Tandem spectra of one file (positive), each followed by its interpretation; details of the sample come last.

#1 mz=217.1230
56.0500|1000 141.0659|749 217.1228|473(precursor) 143.0702|416 91.0541|353(C7H7+) 157.1017|350(C12H13+ (C2H4O2 lost)) 97.0761|265 153.0912|239(C9H13O2+ (C5H4 lost)) 81.0701|228(C6H9+) 55.0547|218(C4H7+) 69.0701|187(C5H9+) 129.0701|184(C10H9+ (C4H8O2 lost)) 130.0654|125 95.0493|124(C6H7O+) 135.0803|123(C9H11O+ (C5H6O lost)) 180.1387|121 199.1121|120(C14H15O+ (H2O lost)) 171.0802|114(C12H11O+ (C2H6O lost)) 139.0751|112(C8H11O2+ (C6H6 lost)) 173.0959|112(C12H13O+ (C2H4O lost)) 79.0546|111(C6H7+) 125.0963|110(C8H13O+ (C6H4O lost)) 105.0698|101(C8H9+) 93.0700|100(C7H9+) 71.0495|100(C4H7O+) 133.0654|100(C9H9O+ (C5H8O lost)) 181.0863|99 133.1012|97(C10H13+ (C4H4O2 lost)) 175.1121|97(C12H15O+ (C2H2O lost)) 86.0967|97 100.0396|96 143.0864|96(C11H11+ (C3H6O2 lost)) 83.0495|95(C5H7O+) 76.0397|94 109.0652|93(C7H9O+) 67.0548|93(C5H7+)
Annotation: Best ion formula, uncertain: C14H17O2+. A better scan would help confirm this. (p = 0.83). It comes off at 10 s.

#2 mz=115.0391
69.0703|1000 73.0288|598(C3H5O2+ (C2H2O lost)) 115.0391|423(precursor) 69.0339|279(C4H5O+ (CH2O2 lost)) 73.0651|194 97.0649|182 87.0442|172(C4H7O2+ (CO lost)) 97.0286|138(C5H5O2+ (H2O lost)) 55.0548|134 55.0184|124(C3H3O+ (C2H4O2 lost)) 53.0392|112(C4H5+ (CH2O3 lost)) 59.0496|58(C3H7O+ (C2O2 lost)) 71.0495|52(C4H7O+ (CO2 lost)) 86.0602|52 72.0811|51 70.0655|49 79.0546|37 74.0968|29
Annotation: Likely formula C5H6O3 ([M+H]+, ion C5H7O3+). (p = 0.96). It comes off at 23 s.
Possible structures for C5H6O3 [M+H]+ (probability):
CC1=C(O)C(=O)CO1, p=13%
2,3,4-Pentanetrione, CC(=O)C(=O)C(C)=O, p=4%
none of these, p=83%

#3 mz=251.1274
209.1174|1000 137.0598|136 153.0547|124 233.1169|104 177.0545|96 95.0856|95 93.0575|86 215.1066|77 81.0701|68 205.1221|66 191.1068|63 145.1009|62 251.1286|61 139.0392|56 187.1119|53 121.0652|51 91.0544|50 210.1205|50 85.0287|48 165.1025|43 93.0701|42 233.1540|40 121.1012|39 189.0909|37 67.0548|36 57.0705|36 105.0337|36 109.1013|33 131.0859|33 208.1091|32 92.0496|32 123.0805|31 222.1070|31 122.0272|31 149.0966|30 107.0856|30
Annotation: Reads as magnesium adduct ion (MgC14H17N3+). (p = 0.52). It comes off at 6 s.

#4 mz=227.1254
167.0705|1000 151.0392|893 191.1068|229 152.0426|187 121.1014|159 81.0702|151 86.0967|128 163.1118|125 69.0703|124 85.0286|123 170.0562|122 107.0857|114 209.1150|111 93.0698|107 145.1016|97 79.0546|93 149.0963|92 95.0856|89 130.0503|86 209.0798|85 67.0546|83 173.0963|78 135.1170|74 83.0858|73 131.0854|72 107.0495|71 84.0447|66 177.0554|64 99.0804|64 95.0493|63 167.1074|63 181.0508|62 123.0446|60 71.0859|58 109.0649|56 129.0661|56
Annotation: Precursor loses H2O to 209.1150. Small ions: 86.0967 C5H12N+, 83.0858 C6H11+, 71.0859 C5H11+, 69.0703 C5H9+. It comes off at 7 s.

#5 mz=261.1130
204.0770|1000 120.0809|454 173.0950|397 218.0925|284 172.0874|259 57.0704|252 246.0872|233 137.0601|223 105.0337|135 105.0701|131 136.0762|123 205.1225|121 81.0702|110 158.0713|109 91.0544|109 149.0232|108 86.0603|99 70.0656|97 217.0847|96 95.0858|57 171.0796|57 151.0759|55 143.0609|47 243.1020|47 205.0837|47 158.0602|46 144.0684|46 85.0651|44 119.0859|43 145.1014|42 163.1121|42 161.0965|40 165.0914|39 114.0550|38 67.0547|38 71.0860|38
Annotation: Small ions: 136.0762 C8H10NO+, 120.0809 C8H10N+, 105.0701 C8H9+, 95.0858 C7H11+, 91.0544 C7H7+, 86.0603 C4H8NO+, 81.0702 C6H9+, 70.0656 C4H8N+, 57.0704 C4H9+. Often a marker: 120.0809 (phenylalanine immonium); isomers are possible. It comes off at 21 s.

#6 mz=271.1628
130.0500|1000(C5H8NO3+) 125.0963|354(C8H13O+) 147.0764|319(C5H11N2O3+) 97.1012|315(C7H13+) 95.0857|303(C7H11+) 81.0702|296(C6H9+) 253.1951|281 84.0446|281(C4H6NO+) 129.0653|250(C5H9N2O2+) 55.0548|222(C4H7+) 83.0858|181(C6H11+) 109.1011|171(C8H13+) 147.1167|169(C11H15+) 57.0705|168(C4H9+) 225.0916|161 161.1321|159(C12H17+) 133.1010|159(C10H13+) 133.0650|154(C9H9O+) 67.0546|152(C5H7+) 69.0703|150(C5H9+) 171.1171|144 107.0857|142(C8H11+) 101.0710|141(C4H9N2O+) 121.1012|135(C9H13+) 253.1588|130 235.1332|126 137.0600|121(C8H9O2+) 121.0287|119(C7H5O2+) 271.1666|118(precursor) 105.0701|118(C8H9+) 93.0699|117(C7H9+) 213.1642|111 135.1172|108(C10H15+) 148.0603|107(C5H10NO4+) 123.0807|102(C8H11O+) 189.1279|98
Annotation: Best ion formula, uncertain: C13H23N2O4+. (p = 0.73). It comes off at 9 s.

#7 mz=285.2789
57.0704|1000(C4H9+) 71.0859|751(C5H11+) 69.0703|372(C5H9+) 95.0858|352(C7H11+) 81.0701|323(C6H9+) 85.1013|321(C6H13+) 89.0599|298 285.2813|286(precursor) 103.0754|272(C5H11O2+) 83.0857|227(C6H11+) 109.1011|226(C8H13+) 107.0857|213(C8H11+) 121.1014|203(C9H13+) 55.0549|202(C4H7+) 97.1013|191(C7H13+) 97.0649|157(C6H9O+) 133.1015|133 83.0494|125(C5H7O+) 93.0701|120(C7H9+) 91.0545|118 125.0964|113(C8H13O+) 119.0858|69 130.0654|67 67.0546|66(C5H7+) 85.0650|66(C5H9O+) 123.1171|65(C9H15+) 135.1171|63(C10H15+) 149.0964|62 253.0860|58 267.1740|55 87.0444|55(C4H7O2+) 149.1327|55(C11H17+) 71.0494|53(C4H7O+) 111.0804|53(C7H11O+) 249.1117|52 145.1013|51
Annotation: Likely stearic acid, CCCCCCCCCCCCCCCCCC(=O)O or a close isomer (C18H36O2, [M+H]+). Class: Fatty Acyls. (p = 0.80). It comes off at 17 s.
Possible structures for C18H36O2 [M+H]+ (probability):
stearic acid, CCCCCCCCCCCCCCCCCC(=O)O, p=27%
ethyl hexadecanoate, CCCCCCCCCCCCCCCC(=O)OCC, p=6%
none of these, p=67%

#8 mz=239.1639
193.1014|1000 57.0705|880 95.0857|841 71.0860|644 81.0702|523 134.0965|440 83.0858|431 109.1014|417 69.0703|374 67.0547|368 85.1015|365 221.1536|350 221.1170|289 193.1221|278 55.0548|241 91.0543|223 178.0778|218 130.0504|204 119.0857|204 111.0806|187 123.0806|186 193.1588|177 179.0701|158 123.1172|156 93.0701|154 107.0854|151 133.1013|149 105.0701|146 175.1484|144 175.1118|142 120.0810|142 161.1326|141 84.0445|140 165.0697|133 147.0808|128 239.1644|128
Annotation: Precursor loses H2O to 221.1536, CH2O2 to 193.1588, C2H6O to 193.1221, CH2O2 + H2O to 175.1484. Small ions: 161.1326 C12H17+, 133.1013 C10H13+, 123.1172 C9H15+, 119.0857 C9H11+, 109.1014 C8H13+, 107.0854 C8H11+, 105.0701 C8H9+, 95.0857 C7H11+, 93.0701 C7H9+, 91.0543 C7H7+, 85.1015 C6H13+, 83.0858 C6H11+, 81.0702 C6H9+, 71.0860 C5H11+, 69.0703 C5H9+, 67.0547 C5H7+, 57.0705 C4H9+, 55.0548 C4H7+. Often a marker: 91.0543 (benzyl or tropylium); isomers are possible. It comes off at 19 s.

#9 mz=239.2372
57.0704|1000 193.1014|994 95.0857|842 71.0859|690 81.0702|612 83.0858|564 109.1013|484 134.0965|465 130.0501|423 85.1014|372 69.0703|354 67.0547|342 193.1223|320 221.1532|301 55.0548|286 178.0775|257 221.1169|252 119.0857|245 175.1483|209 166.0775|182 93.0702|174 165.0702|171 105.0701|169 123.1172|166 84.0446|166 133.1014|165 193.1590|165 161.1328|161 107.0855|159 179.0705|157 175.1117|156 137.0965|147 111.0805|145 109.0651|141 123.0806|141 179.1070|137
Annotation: Composition C16H31O+; not identified further. It comes off at 20 s.

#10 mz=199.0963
140.0469|1000(C7H8O3+•) 135.0806|431(C9H11O+ (CH2O2 + H2O lost)) 74.0968|354 155.0705|345(C8H11O3+ (C2H4O lost)) 95.0493|337(C6H7O+) 153.0911|331(C9H13O2+ (CH2O2 lost)) 181.0858|308(C10H13O3+ (H2O lost)) 93.0700|268(C7H9+) 107.0857|209(C8H11+ (C2H4O4 lost)) 123.0441|202(C7H7O2+ (C3H8O2 lost)) 163.0754|172(C10H11O2+ (2 H2O lost)) 69.0702|162(C5H9+) 79.0544|151(C6H7+) 100.0758|136 81.0701|135(C6H9+) 125.0963|133(C8H13O+ (C2H2O3 lost)) 97.1013|116(C7H13+) 76.0396|114 153.0551|112(C8H9O3+ (C2H6O lost)) 139.0755|110(C8H11O2+ (C2H4O2 lost)) 83.0858|100(C6H11+) 55.0548|99(C4H7+) 117.0702|94(C9H9+ (CH6O4 lost)) 109.0649|93(C7H9O+ (C3H6O3 lost)) 135.1168|91 95.0856|87(C7H11+) 67.0546|86(C5H7+) 121.1013|85(C9H13+ (CH2O4 lost)) 91.0546|83(C7H7+) 181.0497|79 181.1222|75 97.0650|75(C6H9O+) 199.0966|75(precursor) 111.0442|73(C6H7O2+ (C4H8O2 lost)) 85.0286|71(C4H5O2+) 73.0287|70(C3H5O2+)
Annotation: Likely formula C10H14O4 ([M+H]+, ion C10H15O4+). (p = 0.80). It comes off at 18 s.

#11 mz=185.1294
126.0915|1000(C7H12NO+ (C2H5NO lost)) 125.1074|243(C7H13N2+ (C2H4O2 lost)) 83.0858|224(C6H11+) 185.1288|196(precursor) 109.0649|147(C7H9O+ (C2H8N2O lost)) 143.1180|129(C7H15N2O+ (C2H2O lost)) 109.0286|90 100.0758|70(C5H10NO+ (C4H7NO lost)) 98.0602|61(C5H8NO+ (C4H9NO lost)) 170.0576|56 81.0702|53(C6H9+) 121.1014|51 69.0703|51(C5H9+) 93.0700|44(C7H9+ (C2H8N2O2 lost)) 107.0856|43(C8H11+ (CH6N2O2 lost)) 55.0548|36 139.1120|34 111.0806|33 153.0549|33 138.0543|30 125.0601|30 79.0545|25 127.0948|24 139.0754|24 86.0966|24 110.0680|24 149.0962|24
Annotation: Likely formula C9H16N2O2 ([M+H]+, ion C9H17N2O2+). (p = 0.81). It comes off at 4 s.
Possible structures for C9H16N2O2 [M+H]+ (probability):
N-[3-(2-oxopyrrolidin-1-yl)propyl]acetamide, CC(=O)NCCCN1CCCC1=O, p=36%
none of these, p=64%

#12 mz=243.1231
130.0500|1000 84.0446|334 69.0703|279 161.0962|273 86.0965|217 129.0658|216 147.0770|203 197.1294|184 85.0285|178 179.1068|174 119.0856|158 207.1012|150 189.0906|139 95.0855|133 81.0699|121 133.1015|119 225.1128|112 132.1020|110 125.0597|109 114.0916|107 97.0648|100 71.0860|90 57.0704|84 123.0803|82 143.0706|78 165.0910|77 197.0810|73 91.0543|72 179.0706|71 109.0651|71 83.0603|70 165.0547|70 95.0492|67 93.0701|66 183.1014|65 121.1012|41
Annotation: Precursor loses 2 H2O to 207.1012, 3 H2O to 189.0906, CH2O2 + H2O to 179.1068, C6H10O5 to 81.0699. Small ions: 133.1015 C10H13+, 119.0856 C9H11+, 95.0855 C7H11+, 93.0701 C7H9+, 91.0543 C7H7+, 86.0965 C5H12N+, 85.0285 C4H5O2+, 84.0446 C4H6NO+, 83.0603 C4H7N2+, 81.0699 C6H9+, 71.0860 C5H11+, 69.0703 C5H9+, 57.0704 C4H9+. Often a marker: 86.0965 (leucine or isoleucine immonium), 84.0446 (glutamate or glutamine fragment); isomers are possible. It comes off at 10 s.

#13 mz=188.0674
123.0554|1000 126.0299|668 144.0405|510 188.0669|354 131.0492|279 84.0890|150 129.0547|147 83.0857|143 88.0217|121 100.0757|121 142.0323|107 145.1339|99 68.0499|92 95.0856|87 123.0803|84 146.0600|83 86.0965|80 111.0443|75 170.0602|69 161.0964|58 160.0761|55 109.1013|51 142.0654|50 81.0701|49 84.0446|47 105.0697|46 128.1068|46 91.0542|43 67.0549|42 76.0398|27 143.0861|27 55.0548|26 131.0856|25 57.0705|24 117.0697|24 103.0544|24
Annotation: Composition C6H10N3O4+; not identified further. It comes off at 7 s.

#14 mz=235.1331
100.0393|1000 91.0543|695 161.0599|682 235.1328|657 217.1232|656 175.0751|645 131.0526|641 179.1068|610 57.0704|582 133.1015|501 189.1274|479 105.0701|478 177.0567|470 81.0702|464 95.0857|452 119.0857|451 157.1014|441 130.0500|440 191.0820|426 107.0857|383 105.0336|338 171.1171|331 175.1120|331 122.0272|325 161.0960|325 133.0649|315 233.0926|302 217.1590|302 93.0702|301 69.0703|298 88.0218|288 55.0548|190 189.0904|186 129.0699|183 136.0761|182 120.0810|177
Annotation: Precursor loses H2O to 217.1232, CH2O2 to 189.1274, C2H4O2 to 175.1120, CH2O2 + H2O to 171.1171. Small ions: 171.1171 C13H15+, 157.1014 C12H13+, 133.1015 C10H13+, 129.0699 C10H9+, 119.0857 C9H11+, 107.0857 C8H11+, 105.0701 C8H9+, 95.0857 C7H11+, 93.0702 C7H9+, 91.0543 C7H7+, 81.0702 C6H9+, 69.0703 C5H9+, 57.0704 C4H9+, 55.0548 C4H7+. Often a marker: 91.0543 (benzyl or tropylium); isomers are possible. It comes off at 23 s.

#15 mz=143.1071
69.0703|1000(C5H9+ (C3H6O2 lost)) 97.1013|894(C7H13+ (CH2O2 lost)) 55.0548|836(C4H7+ (C4H8O2 lost)) 83.0858|709(C6H11+ (C2H4O2 lost)) 73.0288|571(C3H5O2+ (C5H10 lost)) 97.0650|502(C6H9O+ (C2H6O lost)) 125.0233|317 125.0960|305(C8H13O+ (H2O lost)) 79.0545|268(C6H7+ (C2H8O2 lost)) 69.0338|246(C4H5O+ (C4H10O lost)) 72.0812|229 55.0185|200(C3H3O+ (C5H12O lost)) 97.0283|190 71.0496|186(C4H7O+ (C4H8O lost)) 73.0652|180(C4H9O+ (C4H6O lost)) 81.0701|177(C6H9+ (C2H6O2 lost)) 83.0494|170(C5H7O+ (C3H8O lost)) 107.0856|163(C8H11+ (2 H2O lost)) 125.0599|156 98.0602|144 71.0859|141(C5H11+ (C3H4O2 lost)) 126.0913|140 143.1072|134(precursor) 100.0756|126 85.0651|122(C5H9O+ (C3H6O lost)) 57.0705|117(C4H9+ (C4H6O2 lost)) 67.0548|103(C5H7+ (C3H8O2 lost)) 58.0294|100 114.0914|94 128.0619|73 59.0498|69(C3H7O+ (C5H8O lost)) 115.0868|63 57.0341|43(C3H5O+ (C5H10O lost)) 83.0130|42 101.0235|39 114.0552|39
Annotation: Likely formula C8H14O2 ([M+H]+, ion C8H15O2+). (p = 0.80). It comes off at 20 s.

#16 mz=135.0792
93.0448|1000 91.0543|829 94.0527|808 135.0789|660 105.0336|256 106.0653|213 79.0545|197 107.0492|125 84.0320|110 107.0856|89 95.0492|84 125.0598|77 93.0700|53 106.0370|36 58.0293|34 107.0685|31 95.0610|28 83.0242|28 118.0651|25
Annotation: Small ions: 107.0856 C8H11+, 106.0653 C7H8N+, 93.0700 C7H9+, 93.0448 C5H5N2+, 91.0543 C7H7+, 79.0545 C6H7+. Often a marker: 91.0543 (benzyl or tropylium); isomers are possible. It comes off at 4 s.

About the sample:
Organism or sample type: Homo sapiens
Acquired on: Q Exactive
Preparation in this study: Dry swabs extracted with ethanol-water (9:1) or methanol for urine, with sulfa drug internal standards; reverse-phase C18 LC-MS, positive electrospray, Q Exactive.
Clinical group: healthy
Method: C18 positive ESI, Q Exactive
Material: urine
Extract: methanol
Dataset: Amerindians UrbanizationGradient
Accession: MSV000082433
